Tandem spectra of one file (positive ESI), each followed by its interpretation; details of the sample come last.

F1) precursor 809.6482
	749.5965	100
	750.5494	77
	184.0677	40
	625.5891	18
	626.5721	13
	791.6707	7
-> Tentative composition C47H90N2O6P+. A better scan would help confirm this. Observed at 1277 s.

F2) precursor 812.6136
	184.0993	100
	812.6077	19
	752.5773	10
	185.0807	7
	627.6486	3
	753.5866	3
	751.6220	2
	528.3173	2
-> Composition C46H87NO8P+; not identified further. A better scan would help confirm this. Much of the strong signal is not assigned to this ion. Observed at 1274 s.

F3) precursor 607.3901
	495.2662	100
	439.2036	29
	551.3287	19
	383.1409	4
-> Likely formula C38H55O4P ([M+H]+, ion C38H56O4P+). Observed at 1275 s.
Chance of each structure for C38H55O4P [M+H]+: CC(C)(C)c1ccc(OP(=O)(Oc2ccc(C(C)(C)C)cc2C(C)(C)C)Oc2ccc(C(C)(C)C)cc2C(C)(C)C)cc1 (in silico): 0.16; (2-tert-butylphenyl) bis(2,4-ditert-butylphenyl) phosphate, CC(C)(C)c1ccc(OP(=O)(Oc2ccccc2C(C)(C)C)Oc2ccc(C(C)(C)C)cc2C(C)(C)C)c(C(C)(C)C)c1: 0.04; something else: 0.80
Peaks: 551.3287 C34H48O4P+ loss of C4H8; 495.2662 C30H40O4P+ loss of C8H16; 439.2036 C26H32O4P+ loss of C12H24

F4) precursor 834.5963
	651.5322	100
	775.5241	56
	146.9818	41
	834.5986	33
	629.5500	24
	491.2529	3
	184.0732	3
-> Tentative composition C46H86NNaO8P+. Observed at 1287 s.
Peaks: 834.5986 C46H86NNaO8P+ precursor; 775.5241 C43H77NaO8P+ loss of C3H9N; 629.5500 C41H73O4+; 146.9818 C2H5NaO4P+

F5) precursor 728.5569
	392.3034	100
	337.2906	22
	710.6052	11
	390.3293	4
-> Tentative composition C41H79NO7P+. A better scan would help confirm this. Observed at 1327 s.

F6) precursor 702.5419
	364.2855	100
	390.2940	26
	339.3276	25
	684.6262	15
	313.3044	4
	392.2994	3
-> Tentative composition C39H77NO7P+. A better scan would help confirm this. Observed at 1310 s.
Peaks: 364.2855 C22H38NO3+

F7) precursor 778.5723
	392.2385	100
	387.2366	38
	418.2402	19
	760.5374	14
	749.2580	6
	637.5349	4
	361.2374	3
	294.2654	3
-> Tentative composition C45H81NO7P+. A better scan would help confirm this. Observed at 1327 s.

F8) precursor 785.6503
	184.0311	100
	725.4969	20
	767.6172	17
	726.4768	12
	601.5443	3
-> Likely formula C45H90N2O6P ([M]+, ion C45H90N2O6P+). A better scan would help confirm this. Observed at 1322 s.
Peaks: 767.6172 C45H86NO6P+•

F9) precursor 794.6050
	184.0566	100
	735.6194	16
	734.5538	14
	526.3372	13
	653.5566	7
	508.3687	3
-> Tentative composition C46H85NO7P+. A better scan would help confirm this. Observed at 1302 s.

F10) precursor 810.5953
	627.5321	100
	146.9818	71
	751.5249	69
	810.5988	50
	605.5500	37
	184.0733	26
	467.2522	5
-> Tentative composition C44H86NNaO8P+. A better scan would help confirm this. Observed at 1331 s.
Peaks: 810.5988 C44H86NNaO8P+ precursor; 751.5249 C41H77NaO8P+ loss of C3H9N; 605.5500 C39H73O4+; 467.2522 C23H41NaO6P+; 146.9818 C2H5NaO4P+

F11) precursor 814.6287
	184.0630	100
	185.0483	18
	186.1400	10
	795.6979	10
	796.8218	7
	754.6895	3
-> Composition C46H89NO8P+; not identified further. A better scan would help confirm this. Observed at 1335 s.

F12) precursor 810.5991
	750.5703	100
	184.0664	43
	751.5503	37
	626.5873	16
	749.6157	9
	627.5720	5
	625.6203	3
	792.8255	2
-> Tentative composition C46H85NO8P+. Much of the strong signal is not assigned to this ion. Observed at 1270 s.

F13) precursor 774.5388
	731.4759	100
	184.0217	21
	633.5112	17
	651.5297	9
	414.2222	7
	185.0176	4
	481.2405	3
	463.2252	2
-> Tentative composition C43H78NNaO7P+. A better scan would help confirm this. Much of the strong signal is not assigned to this ion. Observed at 1319 s.

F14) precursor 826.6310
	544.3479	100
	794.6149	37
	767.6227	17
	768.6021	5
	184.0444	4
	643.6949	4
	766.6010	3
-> Composition C47H89NO8P+; not identified further. A better scan would help confirm this. Observed at 1284 s.

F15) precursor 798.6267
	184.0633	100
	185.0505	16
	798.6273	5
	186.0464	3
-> Tentative composition C46H87NO7P+. The selected precursor is its M+2 isotope peak. Observed at 1317 s.

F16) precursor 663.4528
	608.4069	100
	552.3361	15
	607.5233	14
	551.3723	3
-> Composition C42H64O4P+; not identified further. A better scan would help confirm this. Much of the strong signal is not assigned to this ion. Observed at 1281 s.

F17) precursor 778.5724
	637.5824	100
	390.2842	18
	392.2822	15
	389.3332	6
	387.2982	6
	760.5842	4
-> Likely the lipid PE 40:4 (C45H82NO8P, [M+H-H2O]+). Observed at 1307 s.

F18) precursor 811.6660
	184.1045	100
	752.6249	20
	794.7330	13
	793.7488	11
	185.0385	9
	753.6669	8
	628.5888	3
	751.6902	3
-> Tentative composition C47H92N2O6P+. A better scan would help confirm this. Much of the strong signal is not assigned to this ion. Observed at 1333 s.

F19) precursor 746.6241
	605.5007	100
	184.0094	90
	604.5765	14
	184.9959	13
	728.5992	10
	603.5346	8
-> Tentatively the lipid PE-Cer 40:1;O2 (C42H85N2O6P, [M+H]+). The selected precursor is its M+1 isotope peak. Observed at 1283 s.

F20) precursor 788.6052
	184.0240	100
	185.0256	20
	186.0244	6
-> Tentative composition C44H85NO8P+. The selected precursor is its M+2 isotope peak. Observed at 1278 s.

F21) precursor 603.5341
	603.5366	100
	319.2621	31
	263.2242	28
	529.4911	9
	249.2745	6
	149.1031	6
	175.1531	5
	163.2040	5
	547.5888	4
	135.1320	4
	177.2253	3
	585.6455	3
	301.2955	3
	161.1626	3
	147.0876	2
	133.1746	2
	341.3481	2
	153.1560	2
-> Tentative composition C39H71O4+. Observed at 1283 s.

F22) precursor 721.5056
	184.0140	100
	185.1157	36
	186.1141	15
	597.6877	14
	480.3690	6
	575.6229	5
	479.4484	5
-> Tentative composition C38H73O12+. A better scan would help confirm this. Observed at 1281 s.

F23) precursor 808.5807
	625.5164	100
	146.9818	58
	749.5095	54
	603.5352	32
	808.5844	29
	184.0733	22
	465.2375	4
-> Tentative composition C44H84NNaO8P+. Observed at 1279 s.
Peaks: 808.5844 C44H84NNaO8P+ precursor; 749.5095 C41H75NaO8P+ loss of C3H9N; 603.5352 C39H71O4+; 465.2375 C23H39NaO6P+; 146.9818 C2H5NaO4P+

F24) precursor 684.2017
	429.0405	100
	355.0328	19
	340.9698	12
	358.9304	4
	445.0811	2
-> Reads as siloxane background ion. A better scan would help confirm this. Observed at 1306 s.

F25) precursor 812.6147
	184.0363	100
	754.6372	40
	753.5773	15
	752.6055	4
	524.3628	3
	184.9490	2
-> Tentative composition C46H87NO8P+. Observed at 1317 s.
Peaks: 753.5773 C44H82O7P+ loss of C2H5NO; 184.0363 C4H11NO5P+

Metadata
Species: Homo sapiens
Acquired on: LTQ Velos ETD
Method: LC-MS/MS lipidomics positive mode
Clinical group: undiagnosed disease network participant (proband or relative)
Material: blood plasma
Project: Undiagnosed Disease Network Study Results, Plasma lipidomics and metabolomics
